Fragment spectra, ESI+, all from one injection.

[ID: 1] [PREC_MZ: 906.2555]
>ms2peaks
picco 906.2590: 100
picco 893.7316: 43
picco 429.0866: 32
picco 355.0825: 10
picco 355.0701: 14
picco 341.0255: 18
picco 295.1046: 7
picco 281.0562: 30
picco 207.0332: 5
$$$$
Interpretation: Reads as siloxane background ion. This scan alone may not settle the call. tR 9.4 min.

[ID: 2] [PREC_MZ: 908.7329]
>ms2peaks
picco 908.7394: 100 C57H98NO7+ (precursor)
picco 891.7064: 19 C57H95O7+ (loss of NH3)
picco 873.6893: 2
picco 625.5184: 5 C41H69O4+
picco 623.5016: 11
picco 611.4658: 3 C39H63O5+
picco 601.5241: 7 C42H67NO+•
picco 599.5024: 21 C39H67O4+
picco 597.4891: 43 C39H65O4+
picco 587.4653: 9
$$$$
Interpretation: Ion C57H98NO7+, likely [M+NH4]+ of C57H94O7; structure open. Likely class: Glycerolipids. tR 9.4 min.

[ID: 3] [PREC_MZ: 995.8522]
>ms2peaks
picco 995.8555: 100 C59H116N2O7P+ (precursor)
picco 935.6473: 1
picco 935.5674: 1
picco 913.7006: 1
picco 801.6477: 4 C45H90N2O7P+
picco 801.6144: 1
picco 783.7511: 1
picco 713.6087: 2
picco 195.0359: 6
picco 184.0728: 16 C9H12O4+•
$$$$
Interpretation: Tentatively CCCCCCCCC=CCCCCCCCCCCCC(=O)NC(COP(=O)(O)OCC[N+](C)(C)C)C(C=CCCCCCCCCCCCCC)OC(=O)CCCCCCCCCCCCC or a related isomer (C59H116N2O7P, [M]+). tR 9.4 min.

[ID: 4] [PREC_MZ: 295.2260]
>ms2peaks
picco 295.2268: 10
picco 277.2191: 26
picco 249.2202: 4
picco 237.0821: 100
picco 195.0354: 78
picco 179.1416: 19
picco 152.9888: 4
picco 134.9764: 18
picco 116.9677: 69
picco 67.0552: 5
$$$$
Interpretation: Ion formula probably C18H31O3+. The call may need more than this one scan. Much of the strong signal is not assigned to this ion. tR 9.4 min.

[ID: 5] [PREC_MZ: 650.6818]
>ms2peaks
picco 650.6817: 100 C43H88NO2+ (precursor)
picco 632.6962: 3
picco 632.6676: 18
picco 632.6311: 5
picco 382.4010: 3
picco 368.3887: 9 C24H50NO+
picco 300.3280: 2 C19H42NO+
picco 296.3315: 4 C20H42N+
picco 282.3157: 16 C19H40N+
picco 268.3001: 2 C18H38N+
$$$$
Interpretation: Ion C43H88NO2+, likely [M+H]+ of C43H87NO2; structure open. Likely class: Sphingolipids. tR 9.4 min.
Possible structures for C43H87NO2 [M+H]+ (probability): 8% CCCCCCCCCCCCCCCCCCCCCCCC(=O)NC(CC)C(O)CCCCCCCCCCCCCCC (in silico) | 7% CCCCCCCCCCCCCCCCCCCCCCCC(=O)NC(C)C(O)CCCCCCCCCCCCCCCC (in silico) | 85% something else

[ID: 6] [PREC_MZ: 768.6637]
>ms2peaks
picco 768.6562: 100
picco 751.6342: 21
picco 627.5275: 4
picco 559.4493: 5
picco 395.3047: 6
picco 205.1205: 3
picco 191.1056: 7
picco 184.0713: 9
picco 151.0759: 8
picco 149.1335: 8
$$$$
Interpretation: Small ions: 149.1335 C11H17+. tR 9.5 min.

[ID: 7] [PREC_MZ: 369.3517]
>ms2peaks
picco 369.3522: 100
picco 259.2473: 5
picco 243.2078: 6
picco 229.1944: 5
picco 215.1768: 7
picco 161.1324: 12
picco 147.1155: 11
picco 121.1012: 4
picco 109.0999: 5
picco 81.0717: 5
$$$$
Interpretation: Composition C27H45+; not identified further. tR 9.5 min.

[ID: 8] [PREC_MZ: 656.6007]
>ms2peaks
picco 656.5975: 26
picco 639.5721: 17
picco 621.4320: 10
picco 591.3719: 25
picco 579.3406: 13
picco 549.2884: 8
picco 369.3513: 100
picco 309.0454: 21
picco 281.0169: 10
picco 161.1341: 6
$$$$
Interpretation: Ranked ion formulas (unconfirmed): C43H78NO3+ (28% of fragment height). tR 9.5 min.

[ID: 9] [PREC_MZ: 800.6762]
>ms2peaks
picco 800.6784: 79 C50H90NO6+ (precursor)
picco 577.5202: 100 C37H69O4+
picco 527.4108: 40 C34H55O4+
picco 501.3947: 27 C32H53O4+
picco 161.1324: 6 C12H17+
$$$$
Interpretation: Ion formula probably C50H90NO6+. tR 9.6 min.

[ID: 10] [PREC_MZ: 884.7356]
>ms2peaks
picco 884.7389: 100 C55H98NO7+ (precursor)
picco 867.7106: 18 C55H95O7+ (loss of NH3)
picco 845.6682: 4
picco 601.5187: 4 C39H69O4+
picco 599.5037: 6 C39H67O4+
picco 597.4922: 4 C39H65O4+
picco 577.5178: 10
picco 575.5052: 30 C37H67O4+
picco 573.4886: 27 C37H65O4+
picco 549.4924: 5 C38H63NO+•
$$$$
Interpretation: Ion formula probably C55H98NO7+. tR 9.6 min.

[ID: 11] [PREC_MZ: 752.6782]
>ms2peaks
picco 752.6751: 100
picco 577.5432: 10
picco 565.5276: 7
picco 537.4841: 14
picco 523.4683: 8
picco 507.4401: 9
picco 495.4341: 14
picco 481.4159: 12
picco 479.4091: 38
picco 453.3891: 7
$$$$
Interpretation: Composition C46H90NO6+; not identified further. tR 9.7 min.

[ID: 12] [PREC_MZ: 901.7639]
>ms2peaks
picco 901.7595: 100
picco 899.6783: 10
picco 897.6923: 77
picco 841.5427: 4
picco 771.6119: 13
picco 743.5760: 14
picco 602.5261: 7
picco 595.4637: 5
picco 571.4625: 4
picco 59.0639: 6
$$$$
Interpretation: Ion formula probably C55H101N2O7+. Another ion of the same compound would help confirm this. tR 9.7 min.

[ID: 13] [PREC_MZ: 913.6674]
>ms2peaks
picco 913.6683: 20 C57H94KO6+ (precursor)
picco 896.7425: 28
picco 847.6753: 4
picco 616.4991: 2
picco 614.4872: 3
picco 613.4796: 2
picco 604.5378: 3
picco 602.5225: 100 C41H71K+•
picco 601.5195: 51 C39H69O4+
picco 600.5076: 4
$$$$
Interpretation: Ion formula probably C57H94KO6+. tR 9.8 min.

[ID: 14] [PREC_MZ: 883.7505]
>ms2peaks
picco 883.7493: 100 C55H99N2O6+ (precursor)
picco 866.7208: 2
picco 851.6970: 3
picco 798.6675: 10
picco 689.5784: 3
picco 599.5046: 10 C39H67O4+
picco 597.4877: 19
picco 573.4891: 26 C37H65O4+
picco 571.4728: 27
picco 59.0641: 6
$$$$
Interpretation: Ion formula probably C55H99N2O6+. Another ion of the same compound would help confirm this. tR 9.8 min.

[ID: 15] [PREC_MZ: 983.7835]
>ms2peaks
picco 983.7771: 39 C63H103N2O6+ (precursor)
picco 947.6923: 19
picco 925.7213: 21 C60H95NO6+•
picco 925.6943: 6
picco 923.7123: 62 C61H95O6+ (loss of C2H8N2)
picco 901.7139: 23 C62H93O4+ (loss of CH10N2O2)
picco 898.6936: 100 C58H92NO6+ (loss of C5H11N)
picco 897.7070: 6 C58H93N2O5+ (loss of C5H10O)
picco 789.6193: 22 C50H81N2O5+
picco 621.4932: 7
$$$$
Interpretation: Ion formula probably C63H103N2O6+. Another ion of the same compound would help confirm this. tR 9.8 min.

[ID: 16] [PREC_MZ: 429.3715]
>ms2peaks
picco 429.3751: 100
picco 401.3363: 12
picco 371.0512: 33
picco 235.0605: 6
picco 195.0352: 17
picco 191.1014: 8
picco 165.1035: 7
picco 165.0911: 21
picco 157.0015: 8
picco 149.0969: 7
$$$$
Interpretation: Ion formula probably C29H49O2+. This scan alone may not settle the call. tR 9.8 min.

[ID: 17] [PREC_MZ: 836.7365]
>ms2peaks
picco 819.7029: 13
picco 605.5516: 18 C39H73O4+
picco 594.4454: 6
picco 577.5189: 62 C37H69O4+
picco 575.5080: 8 C37H67O4+
picco 563.4686: 13 C35H63O5+
picco 551.5040: 100 C35H67O4+
picco 549.4867: 42 C35H65O4+
picco 523.4720: 37 C33H63O4+
picco 313.2748: 9 C19H37O3+
$$$$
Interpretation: Ion formula probably C51H98NO7+. tR 9.8 min.

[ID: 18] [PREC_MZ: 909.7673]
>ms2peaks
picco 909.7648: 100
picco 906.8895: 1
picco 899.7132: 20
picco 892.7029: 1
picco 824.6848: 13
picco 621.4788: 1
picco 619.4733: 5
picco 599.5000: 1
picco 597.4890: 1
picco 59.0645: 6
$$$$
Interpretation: Ion formula probably C57H101N2O6+. Another ion of the same compound would help confirm this. tR 9.8 min.

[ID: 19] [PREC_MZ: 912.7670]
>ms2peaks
picco 912.7651: 100 C57H102NO7+ (precursor)
picco 895.7410: 14 C57H99O7+ (loss of NH3)
picco 625.5180: 12 C41H69O4+
picco 613.4863: 4 C39H65O5+
picco 603.5348: 39 C39H71O4+
picco 601.5184: 35 C39H69O4+
picco 599.5062: 4 C39H67O4+
picco 591.4965: 3
picco 577.5173: 13
picco 575.5033: 4 C37H67O4+
$$$$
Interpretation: Ion formula probably C57H102NO7+. tR 9.8 min.

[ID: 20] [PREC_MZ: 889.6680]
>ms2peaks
picco 889.6705: 100 C55H94KO6+ (precursor)
picco 604.5446: 14 C39H72O4+•
picco 603.5369: 10 C39H71O4+
picco 602.5208: 25 C41H71K+•
picco 601.5217: 14 C39H69O4+
picco 578.5302: 4
picco 577.5200: 5 C37H69O4+
picco 576.5064: 8 C39H69K+•
picco 575.4972: 9 C39H68K+
picco 339.2929: 3
$$$$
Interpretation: Ion formula probably C55H94KO6+. tR 9.9 min.

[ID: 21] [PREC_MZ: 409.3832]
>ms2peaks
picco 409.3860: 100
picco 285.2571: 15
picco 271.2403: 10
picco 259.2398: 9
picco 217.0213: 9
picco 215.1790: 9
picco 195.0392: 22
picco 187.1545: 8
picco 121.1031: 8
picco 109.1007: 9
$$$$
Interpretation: Composition C30H49+; not identified further. tR 9.9 min.

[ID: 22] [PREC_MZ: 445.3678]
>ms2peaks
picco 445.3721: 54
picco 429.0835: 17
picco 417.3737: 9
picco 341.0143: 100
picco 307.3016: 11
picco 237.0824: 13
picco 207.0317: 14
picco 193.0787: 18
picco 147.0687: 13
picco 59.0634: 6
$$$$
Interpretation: Reads as siloxane background ion. tR 10.1 min.

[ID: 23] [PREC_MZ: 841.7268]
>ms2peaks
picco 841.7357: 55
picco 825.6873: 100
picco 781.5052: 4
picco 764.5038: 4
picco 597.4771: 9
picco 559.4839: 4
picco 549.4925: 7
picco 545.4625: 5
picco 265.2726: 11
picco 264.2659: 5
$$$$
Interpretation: Ion formula probably C54H97O6+. This scan alone may not settle the call. tR 10.1 min.

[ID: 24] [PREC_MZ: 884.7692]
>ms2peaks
picco 884.7718: 100 C56H102NO6+ (precursor)
picco 867.7458: 12 C56H99O6+ (loss of NH3)
picco 866.8324: 5
picco 601.5125: 5
picco 599.5013: 9
picco 597.4877: 7 C39H65O4+
picco 589.5178: 19
picco 587.5053: 14 C38H67O4+
picco 585.4881: 6 C38H65O4+
picco 563.5054: 6 C36H67O4+
$$$$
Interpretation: Composition C56H102NO6+; not identified further. Likely class: Glycerolipids. tR 10.2 min.

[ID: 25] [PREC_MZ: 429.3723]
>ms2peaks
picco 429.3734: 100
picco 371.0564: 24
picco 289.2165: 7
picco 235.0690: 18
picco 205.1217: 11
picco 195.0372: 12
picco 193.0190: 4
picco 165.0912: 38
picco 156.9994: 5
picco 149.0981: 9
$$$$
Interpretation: Ion formula probably C29H49O2+. This scan alone may not settle the call. tR 10.2 min.

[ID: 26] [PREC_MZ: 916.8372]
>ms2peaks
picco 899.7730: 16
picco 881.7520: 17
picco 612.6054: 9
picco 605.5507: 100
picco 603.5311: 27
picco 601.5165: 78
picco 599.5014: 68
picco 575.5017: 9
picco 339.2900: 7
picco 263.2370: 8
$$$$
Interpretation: Ion formula probably C58H110NO6+. The call may need more than this one scan. tR 10.2 min.

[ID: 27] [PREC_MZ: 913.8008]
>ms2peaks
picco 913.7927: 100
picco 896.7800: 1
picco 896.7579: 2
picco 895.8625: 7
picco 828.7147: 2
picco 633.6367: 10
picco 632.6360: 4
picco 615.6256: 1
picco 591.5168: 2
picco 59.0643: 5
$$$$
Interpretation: Ion formula probably C58H106NO6+. The selected precursor is its M+1 isotope peak. tR 10.3 min.

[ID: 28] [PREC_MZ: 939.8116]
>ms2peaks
picco 939.8192: 100 C59H107N2O6+ (precursor)
picco 936.7940: 1
picco 854.7926: 2
picco 854.7344: 54 C55H98O6+•
picco 853.7429: 2
picco 633.6290: 1
picco 617.5757: 1
picco 59.0634: 4
$$$$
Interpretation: Ion formula probably C59H107N2O6+. Another ion of the same compound would help confirm this. tR 10.3 min.

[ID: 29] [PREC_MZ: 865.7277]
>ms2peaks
picco 865.7260: 100 C54H98NaO6+ (precursor)
picco 587.5015: 9 C36H68NaO4+
picco 577.5737: 3 C42H73+
picco 561.4827: 1
picco 549.5156: 4
picco 549.4849: 4 C33H66NaO4+
picco 137.1296: 1
$$$$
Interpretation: Ion formula probably C54H98NaO6+. tR 10.3 min.

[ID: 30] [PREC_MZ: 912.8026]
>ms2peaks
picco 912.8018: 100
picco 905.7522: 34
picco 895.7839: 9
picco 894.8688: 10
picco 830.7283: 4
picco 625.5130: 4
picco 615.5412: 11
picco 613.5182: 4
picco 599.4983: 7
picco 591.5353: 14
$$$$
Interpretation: Composition C58H106NO6+; not identified further. This scan alone may not settle the call. tR 10.5 min.

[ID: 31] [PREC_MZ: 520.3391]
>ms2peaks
picco 520.3454: 49 C26H51NO7P+ (precursor)
picco 282.0497: 14
picco 281.0552: 3
picco 281.0453: 8
picco 184.0734: 100 C5H15NO4P+
picco 125.0012: 9
$$$$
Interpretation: Likely the lipid LPC 18:2 (C26H50NO7P, [M+H]+). tR 10.5 min.

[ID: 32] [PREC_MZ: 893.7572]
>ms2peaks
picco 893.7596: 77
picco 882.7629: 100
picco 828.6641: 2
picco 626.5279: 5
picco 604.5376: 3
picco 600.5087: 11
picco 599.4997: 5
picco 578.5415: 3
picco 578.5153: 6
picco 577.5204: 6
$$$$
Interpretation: Composition C56H102NaO6+; not identified further. Another ion of the same compound would help confirm this. Much of the strong signal is not assigned to this ion. tR 10.6 min.

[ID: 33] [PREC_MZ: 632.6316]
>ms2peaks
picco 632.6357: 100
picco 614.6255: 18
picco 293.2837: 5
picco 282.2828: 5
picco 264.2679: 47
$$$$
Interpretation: Ion formula probably C42H82NO2+. This scan alone may not settle the call. tR 10.6 min.

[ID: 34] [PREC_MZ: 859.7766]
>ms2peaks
picco 859.7752: 100 C55H103O6+ (precursor)
picco 842.7729: 2
picco 841.7689: 5 C55H101O5+ (loss of H2O)
picco 671.5792: 2
picco 603.5333: 19
picco 579.5244: 2
picco 577.5193: 30 C37H69O4+
picco 575.5031: 5 C37H67O4+
picco 564.5301: 3
picco 529.4711: 2
$$$$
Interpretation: Ion formula probably C55H103O6+. Another ion of the same compound would help confirm this. tR 10.6 min.

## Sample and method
Study organism: Homo sapiens/Rattus norvegicus
Run details: method: QTOF positive mode
Study: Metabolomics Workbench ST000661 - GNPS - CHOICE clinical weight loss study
